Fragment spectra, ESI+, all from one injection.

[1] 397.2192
strong (>30%): 397.220 [C19H34NaO7+ precursor] 337.197 [C17H30NaO5+ (loss of C2H4O2)] 277.178 [C15H26NaO3+ (loss of C4H8O4)]
medium (5-30%): 121.101 [C9H13+] 109.101 [C8H13+] 95.086 [C7H11+] 67.054 [C5H7+] 135.117 [C10H15+] 93.070 [C7H9+] 81.070 [C6H9+]
Which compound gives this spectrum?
Ion formula probably C19H34NaO7+. Eluted at 5.5 min.

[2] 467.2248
strong (>30%): 467.224 [C22H36NaO9+ precursor] 407.204 [C20H32NaO7+ (loss of C2H4O2)] 347.183 [C18H28NaO5+ (loss of C4H8O4)]
medium (5-30%): 171.138 [C10H19O2+] 287.161 [C16H24NaO3+ (loss of C6H12O6)] 147.117 [C11H15+] 99.044 [C5H7O2+] 95.049 [C6H7O+] 107.085 [C8H11+] 408.204
What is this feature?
C22H36NaO9+; most likely C22H36O9 as [M+Na]+. No structure assigned. Eluted at 5.5 min.

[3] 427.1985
strong (>30%): 143.034 [C6H7O4+] 145.049 [C6H9O4+] 225.006 [C6H9O7S+] 285.242 [C17H33O3+ (loss of CH2O6S)] 89.060 [C4H9O2+]
medium (5-30%): 85.065 [C5H9O+] 171.138 [C10H19O2+] 81.070 [C6H9+] 145.101 [C11H13+] 71.086 [C5H11+]
Identity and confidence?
C18H35O9S+; most likely C18H34O9S as [M+H]+. No structure assigned. Likely class: Fatty Acyls. Eluted at 5.5 min.
Chance of each structure for C18H34O9S [M+H]+: 9% CCCCCCCCCCOCCOCCOC(=O)CC(C(=O)O)S(=O)(=O)O (in silico); 7% CCCCCCCCCCOCCOCCOC(=O)C(CC(=O)O)S(=O)(=O)O (in silico); 84% not listed

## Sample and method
Species: Homo sapiens
Instrument: Q Exactive
Sample: material: stool; treatment: baseline (normal sleep); method: C18 reverse phase, positive mode, Q Exactive; time: visit 2; extract: ethanol-water (9:1)
Dataset: ONR Primary - Stool
